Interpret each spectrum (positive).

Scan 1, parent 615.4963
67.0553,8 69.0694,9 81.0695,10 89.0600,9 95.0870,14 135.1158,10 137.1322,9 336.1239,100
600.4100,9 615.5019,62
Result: Tentative composition C39H67O5+. Some main peaks are unassigned, so the spectrum may be mixed. Elutes at 26.5 min.

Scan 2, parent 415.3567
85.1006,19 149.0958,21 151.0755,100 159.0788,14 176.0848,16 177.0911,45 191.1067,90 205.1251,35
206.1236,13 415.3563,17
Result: Tentative composition C28H47O2+. Elutes at 26.5 min.
Candidates for C28H46O2 [M+H]+, with the chance of each: CC(=CCC1=CC(=O)C(C)=C(C)C1=O)CCCC(C)CCCC(C)CCCC(C)C 0.14 | CC(C)=CCCC(C)CCCC(C)CCCC1(C)CCc2cc(O)c(C)c(C)c2O1 0.08 | other 0.78
Annotated peaks: 85.1006 C6H13+ | 149.0958 C10H13O+ | 151.0755 C9H11O2+ | 159.0788 C11H11O+ | 177.0911 C11H13O2+ | 191.1067 C12H15O2+ | 415.3563 precursor

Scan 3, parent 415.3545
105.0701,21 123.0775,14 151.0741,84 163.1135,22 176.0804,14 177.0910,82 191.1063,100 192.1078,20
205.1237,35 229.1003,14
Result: Ion formula C28H47O2+; adduct and structure open. This scan alone may not settle the call. Elutes at 26.5 min.
Candidates for C28H46O2 [M+H]+, with the chance of each: dehydro-gamma-tocopherol, Cc1c(O)cc2c(c1C)OC(C)(CCCC(C)CCCC(C)CCCC(C)C)C=C2 0.11 | CC(=CCCC1(C)CCc2cc(O)c(C)c(C)c2O1)CCCC(C)CCCC(C)C 0.10 | CC(C)=CCCC(C)CCCC(C)CCCC1(C)CCc2cc(O)c(C)c(C)c2O1 0.09 | CC(=CCCC(C)CCCC1(C)CCc2cc(O)c(C)c(C)c2O1)CCCC(C)C 0.07 | CC(=CCCC(C)CCCC1(C)CCc2c(C)c(O)cc(C)c2O1)CCCC(C)C 0.05 | other 0.58
Annotated peaks: 105.0701 C8H9+ | 151.0741 C9H11O2+ | 177.0910 C11H13O2+ | 191.1063 C12H15O2+

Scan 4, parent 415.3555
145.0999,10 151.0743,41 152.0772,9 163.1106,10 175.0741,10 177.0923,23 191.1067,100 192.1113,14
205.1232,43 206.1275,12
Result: Tentative composition C28H47O2+. Elutes at 26.5 min.
Candidates for C28H46O2 [M+H]+, with the chance of each: CC(=CCC1=CC(=O)C(C)=C(C)C1=O)CCCC(C)CCCC(C)CCCC(C)C 0.15 | CC(C)=CCCC(C)CCCC(C)CCCC1(C)CCc2cc(O)c(C)c(C)c2O1 0.08 | other 0.77
Annotated peaks: 145.0999 C11H13+ | 151.0743 C9H11O2+ | 163.1106 C11H15O+ | 175.0741 C11H11O2+ | 191.1067 C12H15O2+ | 205.1232 C13H17O2+

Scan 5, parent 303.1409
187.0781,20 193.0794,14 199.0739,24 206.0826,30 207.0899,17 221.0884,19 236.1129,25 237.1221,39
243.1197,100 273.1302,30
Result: Mass differences fit CH2O to 273.1302, C2H4O2 to 243.1197. Elutes at 26.5 min.

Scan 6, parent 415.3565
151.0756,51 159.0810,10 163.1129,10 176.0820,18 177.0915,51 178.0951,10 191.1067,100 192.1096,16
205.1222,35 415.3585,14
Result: Tentative composition C28H47O2+. Elutes at 26.5 min.
Candidates for C28H46O2 [M+H]+, with the chance of each: CC(=CCC1=CC(=O)C(C)=C(C)C1=O)CCCC(C)CCCC(C)CCCC(C)C 0.15 | CC(C)=CCCC(C)CCCC(C)CCCC1(C)CCc2cc(O)c(C)c(C)c2O1 0.08 | other 0.77
Annotated peaks: 151.0756 C9H11O2+ | 159.0810 C11H11O+ | 176.0820 C11H12O2+• | 177.0915 C11H13O2+ | 191.1067 C12H15O2+ | 205.1222 C13H17O2+ | 415.3585 precursor

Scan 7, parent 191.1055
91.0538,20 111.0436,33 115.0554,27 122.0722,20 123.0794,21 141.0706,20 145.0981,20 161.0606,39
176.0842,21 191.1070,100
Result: Ion C12H15O2+, likely [M+H]+ of C12H14O2; structure open. Elutes at 26.5 min.

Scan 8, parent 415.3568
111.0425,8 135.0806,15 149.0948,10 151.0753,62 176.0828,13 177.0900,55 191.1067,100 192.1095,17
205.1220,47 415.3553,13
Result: Tentative composition C28H47O2+. Elutes at 26.5 min.
Candidates for C28H46O2 [M+H]+, with the chance of each: CC(=CCC1=CC(=O)C(C)=C(C)C1=O)CCCC(C)CCCC(C)CCCC(C)C 0.15 | CC(C)=CCCC(C)CCCC(C)CCCC1(C)CCc2cc(O)c(C)c(C)c2O1 0.08 | other 0.77
Annotated peaks: 111.0425 C6H7O2+ | 135.0806 C9H11O+ | 149.0948 C10H13O+ | 151.0753 C9H11O2+ | 176.0828 C11H12O2+• | 177.0900 C11H13O2+ | 191.1067 C12H15O2+ | 205.1220 C13H17O2+ | 415.3553 precursor

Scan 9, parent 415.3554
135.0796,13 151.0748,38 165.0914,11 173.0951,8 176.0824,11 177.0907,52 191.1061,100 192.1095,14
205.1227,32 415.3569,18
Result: Tentative composition C28H47O2+. Elutes at 26.5 min.
Candidates for C28H46O2 [M+H]+, with the chance of each: CC(=CCC1=CC(=O)C(C)=C(C)C1=O)CCCC(C)CCCC(C)CCCC(C)C 0.15 | CC(C)=CCCC(C)CCCC(C)CCCC1(C)CCc2cc(O)c(C)c(C)c2O1 0.08 | other 0.77
Annotated peaks: 135.0796 C9H11O+ | 151.0748 C9H11O2+ | 165.0914 C10H13O2+ | 173.0951 C12H13O+ | 176.0824 C11H12O2+• | 177.0907 C11H13O2+ | 191.1061 C12H15O2+ | 205.1227 C13H17O2+ | 415.3569 precursor

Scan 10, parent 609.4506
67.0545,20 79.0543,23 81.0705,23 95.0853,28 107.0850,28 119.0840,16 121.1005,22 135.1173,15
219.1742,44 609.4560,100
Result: Ranked ion formulas (unconfirmed): C39H61O5+ (score 0.39, explains 92%). Small ions: 135.1173 C10H15+, 121.1005 C9H13+, 107.0850 C8H11+, 95.0853 C7H11+, 81.0705 C6H9+, 79.0543 C6H7+, 67.0545 C5H7+. Elutes at 26.5 min.

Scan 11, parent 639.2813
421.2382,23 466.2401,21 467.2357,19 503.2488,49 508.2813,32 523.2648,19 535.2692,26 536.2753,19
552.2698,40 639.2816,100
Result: Tentative composition C36H39N4O7+. This scan alone may not settle the call. Elutes at 26.5 min.
Annotated peaks: 508.2813 C34H38NO3+ | 639.2816 precursor

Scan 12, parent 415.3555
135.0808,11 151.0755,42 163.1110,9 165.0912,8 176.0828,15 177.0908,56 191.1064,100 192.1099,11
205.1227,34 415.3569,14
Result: Tentative composition C28H47O2+. Elutes at 26.5 min.
Candidates for C28H46O2 [M+H]+, with the chance of each: CC(=CCC1=CC(=O)C(C)=C(C)C1=O)CCCC(C)CCCC(C)CCCC(C)C 0.16 | CC(C)=CCCC(C)CCCC(C)CCCC1(C)CCc2cc(O)c(C)c(C)c2O1 0.08 | other 0.76
Annotated peaks: 135.0808 C9H11O+ | 151.0755 C9H11O2+ | 163.1110 C11H15O+ | 165.0912 C10H13O2+ | 176.0828 C11H12O2+• | 177.0908 C11H13O2+ | 191.1064 C12H15O2+ | 205.1227 C13H17O2+ | 415.3569 precursor

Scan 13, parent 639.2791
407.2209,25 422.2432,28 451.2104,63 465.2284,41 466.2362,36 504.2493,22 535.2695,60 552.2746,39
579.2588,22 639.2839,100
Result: Tentative composition C36H39N4O7+. This scan alone may not settle the call. Elutes at 26.5 min.
Annotated peaks: 422.2432 C25H32N3O3+ | 466.2362 C31H32NO3+ | 552.2746 C35H38NO5+ | 579.2588 C34H35N4O5+ | 639.2839 precursor

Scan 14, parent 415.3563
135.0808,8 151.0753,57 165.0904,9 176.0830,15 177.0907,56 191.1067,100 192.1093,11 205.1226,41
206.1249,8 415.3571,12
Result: Tentative composition C28H47O2+. Elutes at 26.5 min.
Candidates for C28H46O2 [M+H]+, with the chance of each: CC(=CCC1=CC(=O)C(C)=C(C)C1=O)CCCC(C)CCCC(C)CCCC(C)C 0.16 | CC(C)=CCCC(C)CCCC(C)CCCC1(C)CCc2cc(O)c(C)c(C)c2O1 0.08 | other 0.76
Annotated peaks: 135.0808 C9H11O+ | 151.0753 C9H11O2+ | 165.0904 C10H13O2+ | 176.0830 C11H12O2+• | 177.0907 C11H13O2+ | 191.1067 C12H15O2+ | 205.1226 C13H17O2+ | 415.3571 precursor

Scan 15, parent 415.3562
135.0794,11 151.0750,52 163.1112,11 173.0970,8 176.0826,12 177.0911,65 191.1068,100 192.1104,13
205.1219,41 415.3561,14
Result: Tentative composition C28H47O2+. Elutes at 26.5 min.
Candidates for C28H46O2 [M+H]+, with the chance of each: CC(=CCC1=CC(=O)C(C)=C(C)C1=O)CCCC(C)CCCC(C)CCCC(C)C 0.16 | CC(C)=CCCC(C)CCCC(C)CCCC1(C)CCc2cc(O)c(C)c(C)c2O1 0.08 | other 0.76
Annotated peaks: 135.0794 C9H11O+ | 151.0750 C9H11O2+ | 163.1112 C11H15O+ | 173.0970 C12H13O+ | 176.0826 C11H12O2+• | 177.0911 C11H13O2+ | 191.1068 C12H15O2+ | 205.1219 C13H17O2+ | 415.3561 precursor

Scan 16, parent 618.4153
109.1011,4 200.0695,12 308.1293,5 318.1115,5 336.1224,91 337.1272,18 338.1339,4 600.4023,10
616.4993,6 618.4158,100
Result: Ranked ion formulas (unconfirmed): C32H61NO8P+ (score 0.85, explains 85%). The first would be C32H60NO8P as [M+H]+. Under C32H61NO8P+: main product ions: 600.4023 C32H59NO7P+, 338.1339 C13H25NO7P+, 200.0695 C12H10NO2+, 109.1011 C8H13+. Mass differences fit H2O to 600.4023. Elutes at 26.5 min.

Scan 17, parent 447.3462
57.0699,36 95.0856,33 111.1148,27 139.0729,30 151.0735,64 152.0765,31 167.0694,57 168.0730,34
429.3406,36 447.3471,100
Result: Tentative composition C28H47O4+. Elutes at 26.6 min.

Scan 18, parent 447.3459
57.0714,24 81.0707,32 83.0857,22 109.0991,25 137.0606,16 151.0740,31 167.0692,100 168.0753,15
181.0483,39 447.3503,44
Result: Ion C28H47O4+, likely [M+H]+ of C28H46O4; structure open. This scan alone may not settle the call. Elutes at 26.6 min.
Candidates for C28H46O4 [M+H]+, with the chance of each: Cc1c(O)cc2c(c1C(=O)O)OC(C)(CCCC(C)CCCC(C)CCCC(C)C)CC2 0.34 | CC(=O)c1c(O)cc2c(c1O)CCC(C)(CCCC(C)CCCC(C)CCCC(C)C)O2 0.04 | other 0.62
Annotated peaks: 81.0707 C6H9+ | 83.0857 C6H11+ | 151.0740 C9H11O2+ | 167.0692 C9H11O3+ | 181.0483 C9H9O4+ | 447.3503 precursor

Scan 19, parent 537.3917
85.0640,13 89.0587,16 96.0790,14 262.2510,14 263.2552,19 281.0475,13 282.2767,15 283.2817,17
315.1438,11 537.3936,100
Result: Tentative composition C35H53O4+. This scan alone may not settle the call. Elutes at 26.6 min.

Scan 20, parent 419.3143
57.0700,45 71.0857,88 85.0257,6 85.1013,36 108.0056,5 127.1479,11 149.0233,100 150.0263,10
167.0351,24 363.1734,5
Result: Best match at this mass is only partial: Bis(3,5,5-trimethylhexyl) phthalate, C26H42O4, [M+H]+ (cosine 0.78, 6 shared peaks). Small ions: 127.1479 C9H19+, 85.1013 C6H13+, 71.0857 C5H11+, 57.0700 C4H9+. Elutes at 26.6 min.

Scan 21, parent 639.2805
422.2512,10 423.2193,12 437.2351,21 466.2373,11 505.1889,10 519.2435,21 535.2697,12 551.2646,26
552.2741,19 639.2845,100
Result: Tentative composition C36H39N4O7+. This scan alone may not settle the call. Elutes at 26.7 min.
Annotated peaks: 466.2373 C31H32NO3+ | 519.2435 C30H35N2O6+ | 551.2646 C33H35N4O4+ | 552.2741 C35H38NO5+ | 639.2845 precursor

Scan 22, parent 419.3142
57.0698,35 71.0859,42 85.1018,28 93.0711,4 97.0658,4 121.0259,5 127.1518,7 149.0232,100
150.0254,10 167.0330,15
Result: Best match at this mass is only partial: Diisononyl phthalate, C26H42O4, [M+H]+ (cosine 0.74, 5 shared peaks). Ranked ion formulas (unconfirmed): C26H43O4+ (score 0.79, explains 54%). The first would be C26H42O4 as [M+H]+. Under C26H43O4+: peaks explained: 167.0330 C8H7O4+, 149.0232 C8H5O3+, 97.0658 C6H9O+, 85.1018 C6H13+, 71.0859 C5H11+, 57.0698 C4H9+. Elutes at 26.7 min.

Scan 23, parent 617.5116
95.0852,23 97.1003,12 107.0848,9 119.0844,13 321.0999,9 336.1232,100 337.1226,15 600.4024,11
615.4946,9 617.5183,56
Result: Small ions: 107.0848 C8H11+, 97.1003 C7H13+, 95.0852 C7H11+. Elutes at 26.7 min.

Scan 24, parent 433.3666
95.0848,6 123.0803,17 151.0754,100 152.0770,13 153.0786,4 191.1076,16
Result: Ion C28H49O3+, likely [M+H]+ of C28H48O3; structure open. This scan alone may not settle the call. Elutes at 26.7 min.
Candidates for C28H48O3 [M+H]+, with the chance of each: 13'-Hydroxy-gamma-tocopherol, Cc1c(O)cc2c(c1C)OC(C)(CCCC(C)CCCC(C)CCCC(C)CO)CC2 0.11 | other 0.89
Annotated peaks: 95.0848 C7H11+ | 123.0803 C8H11O+ | 151.0754 C9H11O2+ | 191.1076 C12H15O2+

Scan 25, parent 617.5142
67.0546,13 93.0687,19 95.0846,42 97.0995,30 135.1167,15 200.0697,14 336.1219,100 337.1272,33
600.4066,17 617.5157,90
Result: Tentative composition C39H69O5+. This scan alone may not settle the call. Elutes at 26.7 min.

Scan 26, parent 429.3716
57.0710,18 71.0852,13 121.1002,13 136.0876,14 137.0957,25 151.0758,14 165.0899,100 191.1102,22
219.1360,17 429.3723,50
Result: Tentative composition C29H49O2+. Elutes at 26.8 min.
Candidates for C29H48O2 [M+H]+, with the chance of each: C=C(C)CCCC(C)CCCC(C)CCCC1(C)CCc2c(C)c(O)c(C)c(C)c2O1 0.25 | Cc1c(C)c2c(c(C)c1O)CCC(C)(CCCC(C)CCCC(C)CCC1CC1C)O2 0.05 | other 0.70
Annotated peaks: 57.0710 C4H9+ | 71.0852 C5H11+ | 121.1002 C9H13+ | 136.0876 C9H12O+• | 137.0957 C9H13O+ | 151.0758 C9H11O2+ | 165.0899 C10H13O2+ | 219.1360 C14H19O2+ | 429.3723 precursor

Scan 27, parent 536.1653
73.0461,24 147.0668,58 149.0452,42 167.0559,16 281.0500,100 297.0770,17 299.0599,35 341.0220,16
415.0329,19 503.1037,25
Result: No annotation. Elutes at 26.8 min.

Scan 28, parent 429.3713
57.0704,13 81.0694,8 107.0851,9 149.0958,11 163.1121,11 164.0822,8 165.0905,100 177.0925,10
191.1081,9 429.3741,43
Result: Tentative composition C29H49O2+. Elutes at 26.8 min.
Candidates, with the chance of each: Cc1c(C)c2c(c(C)c1O)C=CC(C)(CCCC(C)CCCC(C)CCCC(C)C)O2 as [M+H]+ 0.17 | Tocopherylquinone, CC1=C(C)C(=O)C(CCC(C)(O)CCCC(C)CCCC(C)CCCC(C)C)=C(C)C1=O as [M+H-H2O]+ 0.05 | other 0.78
Annotated peaks: 57.0704 C4H9+ | 81.0694 C6H9+ | 107.0851 C8H11+ | 149.0958 C10H13O+ | 163.1121 C11H15O+ | 165.0905 C10H13O2+ | 429.3741 precursor

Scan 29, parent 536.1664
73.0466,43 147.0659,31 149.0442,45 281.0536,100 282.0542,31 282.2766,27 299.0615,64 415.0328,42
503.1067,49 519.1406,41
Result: Mass differences fit NH3 to 519.1406. Elutes at 26.8 min.

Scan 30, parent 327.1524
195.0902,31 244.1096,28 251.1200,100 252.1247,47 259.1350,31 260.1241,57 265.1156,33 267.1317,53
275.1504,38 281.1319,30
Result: Ion C19H23N2OS+, likely [M+H]+ of C19H22N2OS; structure open. This scan alone may not settle the call. Elutes at 26.9 min.
Annotated peaks: 195.0902 C13H11N2+ | 244.1096 C18H14N+ | 251.1200 C13H19N2OS+ | 259.1350 C19H17N+• | 260.1241 C16H20OS+•

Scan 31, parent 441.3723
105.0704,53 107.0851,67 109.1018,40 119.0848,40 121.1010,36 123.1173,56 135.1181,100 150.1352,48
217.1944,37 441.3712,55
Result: Ion formula C30H49O2+; adduct and structure open. Elutes at 26.9 min.

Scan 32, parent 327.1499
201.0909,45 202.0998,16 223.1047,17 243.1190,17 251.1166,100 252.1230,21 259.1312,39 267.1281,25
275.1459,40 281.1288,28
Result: Likely calcium adduct ion: CaC13H27N4OS+. Elutes at 26.9 min.

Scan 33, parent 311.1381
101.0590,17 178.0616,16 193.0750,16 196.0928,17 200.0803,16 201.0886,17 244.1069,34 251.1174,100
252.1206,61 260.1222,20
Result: Ion C18H19N2O3+, likely [M+H]+ of C18H18N2O3; structure open. Elutes at 26.9 min.
Candidates for C18H18N2O3 [M+H]+, with the chance of each: Orantinib, Cc1[nH]c(C=C2C(O)=Nc3ccccc32)c(C)c1CCC(=O)O 0.10 | other 0.90
Annotated peaks: 101.0590 C5H9O2+ | 178.0616 C10H10O3+• | 193.0750 C13H9N2+ | 244.1069 C15H16O3+• | 251.1174 C16H15N2O+

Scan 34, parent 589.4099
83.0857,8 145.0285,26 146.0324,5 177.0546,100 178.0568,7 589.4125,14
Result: Tentative composition C35H57O7+. Elutes at 26.9 min.
Annotated peaks: 83.0857 C6H11+ | 145.0285 C9H5O2+ | 177.0546 C10H9O3+ | 589.4125 precursor

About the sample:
Sample origin: Nepenthes x ventrata
Acquired on: Bruker Daltonics maXis series
Study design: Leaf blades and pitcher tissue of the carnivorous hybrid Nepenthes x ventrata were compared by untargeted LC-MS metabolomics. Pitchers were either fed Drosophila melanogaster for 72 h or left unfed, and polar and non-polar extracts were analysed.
Material: leaf blade
Time: 72 h
Extract: polar (methanol buffer)
Method: concentrated injection, positive mode
Treatment: untreated (no prey)
Project: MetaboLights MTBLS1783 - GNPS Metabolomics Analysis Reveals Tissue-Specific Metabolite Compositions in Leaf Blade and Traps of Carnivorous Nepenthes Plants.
